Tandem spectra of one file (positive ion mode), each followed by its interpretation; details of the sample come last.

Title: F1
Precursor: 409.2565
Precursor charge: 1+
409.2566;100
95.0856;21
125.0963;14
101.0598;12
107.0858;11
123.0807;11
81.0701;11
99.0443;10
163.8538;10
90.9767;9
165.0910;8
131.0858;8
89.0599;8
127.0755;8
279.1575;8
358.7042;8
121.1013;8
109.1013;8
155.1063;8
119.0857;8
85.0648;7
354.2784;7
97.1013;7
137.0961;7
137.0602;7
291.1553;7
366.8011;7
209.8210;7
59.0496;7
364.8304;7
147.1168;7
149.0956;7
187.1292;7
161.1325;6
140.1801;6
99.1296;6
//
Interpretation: Ion formula probably C21H38NaO6+. Another ion of the same compound would help confirm this. tR 3.8 min.

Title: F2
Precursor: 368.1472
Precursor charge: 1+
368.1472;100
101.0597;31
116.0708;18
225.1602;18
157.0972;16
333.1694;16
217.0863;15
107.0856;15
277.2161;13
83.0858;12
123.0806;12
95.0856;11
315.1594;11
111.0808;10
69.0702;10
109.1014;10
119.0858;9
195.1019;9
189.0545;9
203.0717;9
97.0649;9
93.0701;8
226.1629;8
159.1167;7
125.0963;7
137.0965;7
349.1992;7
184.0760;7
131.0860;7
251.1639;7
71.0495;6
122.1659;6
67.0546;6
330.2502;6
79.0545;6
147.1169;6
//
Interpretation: Low-mass fragments fit 157.0972 C7H13N2O2+, 116.0708 C5H10NO2+, 107.0856 C8H11+, 101.0597 C5H9O2+, 83.0858 C6H11+. tR 3.8 min.

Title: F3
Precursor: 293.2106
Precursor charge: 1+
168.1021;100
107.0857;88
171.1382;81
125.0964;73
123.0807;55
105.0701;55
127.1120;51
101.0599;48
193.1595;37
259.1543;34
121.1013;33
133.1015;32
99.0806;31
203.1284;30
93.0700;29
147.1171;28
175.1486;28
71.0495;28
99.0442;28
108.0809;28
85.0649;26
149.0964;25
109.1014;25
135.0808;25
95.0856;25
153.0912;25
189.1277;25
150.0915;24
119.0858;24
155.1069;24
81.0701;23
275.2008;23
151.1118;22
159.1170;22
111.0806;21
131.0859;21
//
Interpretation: Precursor loses H2O to 275.2008. Peaks explained: 171.1382 C10H19O2+, 127.1120 C8H15O+, 125.0964 C8H13O+, 123.0807 C8H11O+, 107.0857 C8H11+, 105.0701 C8H9+. The ion is C18H29O3+. tR 3.5 min.

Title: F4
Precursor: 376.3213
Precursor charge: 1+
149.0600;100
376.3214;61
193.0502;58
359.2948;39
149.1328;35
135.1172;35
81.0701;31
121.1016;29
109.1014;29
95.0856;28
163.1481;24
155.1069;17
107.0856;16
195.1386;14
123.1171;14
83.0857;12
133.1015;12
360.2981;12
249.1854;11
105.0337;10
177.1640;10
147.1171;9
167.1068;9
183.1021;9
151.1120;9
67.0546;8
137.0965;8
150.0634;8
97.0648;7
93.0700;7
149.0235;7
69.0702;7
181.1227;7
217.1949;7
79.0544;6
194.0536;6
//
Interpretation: Precursor loses NH3 to 359.2948. Ion formula probably C24H42NO2+. tR 4.4 min.

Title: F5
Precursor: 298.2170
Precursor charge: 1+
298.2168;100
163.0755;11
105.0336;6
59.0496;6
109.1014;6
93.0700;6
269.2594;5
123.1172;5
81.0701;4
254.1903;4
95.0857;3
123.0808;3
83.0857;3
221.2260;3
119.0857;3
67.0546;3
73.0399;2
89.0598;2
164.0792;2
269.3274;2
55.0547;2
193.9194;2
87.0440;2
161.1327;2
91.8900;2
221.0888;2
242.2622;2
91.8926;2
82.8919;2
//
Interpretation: Fragments: 109.1014 C8H13+, 105.0336 C7H5O+, 93.0700 C7H9+, 59.0496 C3H7O+. Ion formula probably C20H28NO+. tR 4.2 min.

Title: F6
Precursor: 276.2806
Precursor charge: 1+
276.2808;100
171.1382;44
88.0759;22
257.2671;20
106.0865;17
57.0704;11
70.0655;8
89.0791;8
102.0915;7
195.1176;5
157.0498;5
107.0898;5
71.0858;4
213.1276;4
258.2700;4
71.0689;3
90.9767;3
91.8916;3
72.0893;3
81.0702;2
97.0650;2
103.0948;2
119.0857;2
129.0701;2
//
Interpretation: Low-mass fragments fit 71.0858 C5H11+, 70.0655 C4H8N+, 57.0704 C4H9+. tR 4.3 min.

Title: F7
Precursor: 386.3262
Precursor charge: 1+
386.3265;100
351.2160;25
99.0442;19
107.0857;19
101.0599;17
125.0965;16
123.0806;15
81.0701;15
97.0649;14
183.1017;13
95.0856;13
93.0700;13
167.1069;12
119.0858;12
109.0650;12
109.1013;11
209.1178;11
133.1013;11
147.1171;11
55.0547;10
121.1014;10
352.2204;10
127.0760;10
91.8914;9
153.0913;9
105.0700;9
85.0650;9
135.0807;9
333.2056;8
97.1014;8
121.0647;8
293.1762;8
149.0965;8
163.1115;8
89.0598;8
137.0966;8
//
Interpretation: Low-mass fragments fit 125.0965 C8H13O+, 123.0806 C8H11O+, 107.0857 C8H11+, 101.0599 C5H9O2+, 99.0442 C5H7O2+. tR 3.7 min.

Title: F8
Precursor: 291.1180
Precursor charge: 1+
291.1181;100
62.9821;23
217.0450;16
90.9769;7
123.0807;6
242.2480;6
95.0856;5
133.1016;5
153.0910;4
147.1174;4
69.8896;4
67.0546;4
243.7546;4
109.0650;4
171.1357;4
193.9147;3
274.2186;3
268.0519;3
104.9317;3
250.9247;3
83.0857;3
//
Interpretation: Low-mass fragments fit 147.1174 C11H15+, 133.1016 C10H13+, 123.0807 C8H11O+, 95.0856 C7H11+, 67.0546 C5H7+. tR 4.5 min.

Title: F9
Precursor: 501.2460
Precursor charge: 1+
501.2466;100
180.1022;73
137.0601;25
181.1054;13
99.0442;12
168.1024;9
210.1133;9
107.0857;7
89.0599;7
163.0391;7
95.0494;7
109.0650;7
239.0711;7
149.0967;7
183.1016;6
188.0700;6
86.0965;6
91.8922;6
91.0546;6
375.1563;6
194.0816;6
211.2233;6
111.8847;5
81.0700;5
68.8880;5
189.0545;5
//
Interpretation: The ion is C26H38NaO8+. Another ion of the same compound would help confirm this. tR 3.6 min.

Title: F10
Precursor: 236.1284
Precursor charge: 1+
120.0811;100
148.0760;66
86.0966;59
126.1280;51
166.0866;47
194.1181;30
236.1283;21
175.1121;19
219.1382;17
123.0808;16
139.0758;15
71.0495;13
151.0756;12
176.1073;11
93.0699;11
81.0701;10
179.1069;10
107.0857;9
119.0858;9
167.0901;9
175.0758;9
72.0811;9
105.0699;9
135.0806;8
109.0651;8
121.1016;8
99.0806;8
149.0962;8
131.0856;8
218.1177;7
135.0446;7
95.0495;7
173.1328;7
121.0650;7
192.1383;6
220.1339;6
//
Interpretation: Precursor loses C2H2O to 194.1181, C2H4O2 to 176.1073. Fragment formulas: 166.0866 C9H12NO2+, 148.0760 C9H10NO+, 120.0811 C8H10N+, 86.0966 C5H12N+. [M+H]+ of C13H17NO3, probably Phe-C4:0, CCCC(=O)NC(Cc1ccccc1)C(=O)O. Likely class: Carboxylic acids and derivatives. tR 3.4 min.
Ranked candidates for C13H17NO3 [M+H]+: Phe-C4:0, CCCC(=O)NC(Cc1ccccc1)C(=O)O (74%); 2-(2-methylpropanoylamino)-3-phenylpropanoic acid, CC(C)C(=O)NC(Cc1ccccc1)C(=O)O (5%); CCCC(=O)NC1=C(C)C(=O)C(C)=C(C)C1=O (3%); none of these (18%)

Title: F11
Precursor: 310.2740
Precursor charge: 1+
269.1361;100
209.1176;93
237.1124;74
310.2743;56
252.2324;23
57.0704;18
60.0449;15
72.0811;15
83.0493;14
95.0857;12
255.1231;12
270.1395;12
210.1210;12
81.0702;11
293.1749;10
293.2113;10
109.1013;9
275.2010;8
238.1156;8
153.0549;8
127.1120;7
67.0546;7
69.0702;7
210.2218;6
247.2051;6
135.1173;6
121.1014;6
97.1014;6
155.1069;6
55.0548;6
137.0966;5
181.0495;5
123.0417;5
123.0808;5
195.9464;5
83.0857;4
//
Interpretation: Main product ions: 252.2324 C16H30NO+, 72.0811 C4H10N+, 60.0449 C2H6NO+, 57.0704 C4H9+. Ion formula probably C19H36NO2+. Much of the strong signal is not assigned to this ion. tR 4.6 min.

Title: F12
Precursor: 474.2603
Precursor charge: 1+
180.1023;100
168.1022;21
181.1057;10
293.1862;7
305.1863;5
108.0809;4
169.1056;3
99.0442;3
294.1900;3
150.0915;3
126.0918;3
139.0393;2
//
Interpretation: Tentative formulas, best first: C25H36N3O6+, score 0.53. If right, neutral C25H35N3O6, [M+H]+. If C25H36N3O6+: fragments: 293.1862 C16H25N2O3+, 180.1023 C10H14NO2+, 168.1022 C9H14NO2+. tR 3.5 min.

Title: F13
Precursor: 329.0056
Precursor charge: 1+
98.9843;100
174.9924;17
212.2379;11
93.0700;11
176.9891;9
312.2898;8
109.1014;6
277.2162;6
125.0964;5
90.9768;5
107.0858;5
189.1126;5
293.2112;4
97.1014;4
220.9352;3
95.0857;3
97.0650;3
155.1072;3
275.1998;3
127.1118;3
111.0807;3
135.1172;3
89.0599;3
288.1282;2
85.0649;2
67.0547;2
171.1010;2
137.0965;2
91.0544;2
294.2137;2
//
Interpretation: Low-mass fragments fit 125.0964 C8H13O+, 109.1014 C8H13+, 93.0700 C7H9+. tR 4.7 min.

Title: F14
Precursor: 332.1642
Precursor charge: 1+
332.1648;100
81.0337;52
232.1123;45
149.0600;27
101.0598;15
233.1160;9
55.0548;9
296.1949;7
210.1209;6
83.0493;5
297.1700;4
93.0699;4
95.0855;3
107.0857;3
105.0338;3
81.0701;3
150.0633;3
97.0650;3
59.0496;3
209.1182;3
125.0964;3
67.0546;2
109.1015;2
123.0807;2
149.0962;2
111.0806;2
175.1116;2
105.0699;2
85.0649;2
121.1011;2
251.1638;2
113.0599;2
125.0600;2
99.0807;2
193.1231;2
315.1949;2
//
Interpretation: Low-mass fragments fit 101.0598 C5H9O2+, 93.0699 C7H9+, 83.0493 C5H7O+, 81.0337 C5H5O+, 55.0548 C4H7+. Tentative formulas, best first: C14H26N3O4S+, score 0.33; C22H22NO2+, score 0.21. tR 3.6 min.

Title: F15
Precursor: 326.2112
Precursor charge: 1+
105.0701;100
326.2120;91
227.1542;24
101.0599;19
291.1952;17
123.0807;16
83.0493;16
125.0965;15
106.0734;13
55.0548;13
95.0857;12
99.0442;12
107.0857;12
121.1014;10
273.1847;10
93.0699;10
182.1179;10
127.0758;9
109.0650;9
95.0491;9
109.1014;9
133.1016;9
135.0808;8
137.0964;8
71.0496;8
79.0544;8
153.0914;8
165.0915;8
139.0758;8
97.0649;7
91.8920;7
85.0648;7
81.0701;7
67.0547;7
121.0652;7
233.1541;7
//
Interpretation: Ion formula probably C21H28NO2+. tR 3.5 min.

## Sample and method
Organism: Homo sapiens
MS platform: Q Exactive
Study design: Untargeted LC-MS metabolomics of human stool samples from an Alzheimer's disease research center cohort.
Material: stool
Title: U19 Stanford ADRC Samples
Tags: metabolomics, stool samples
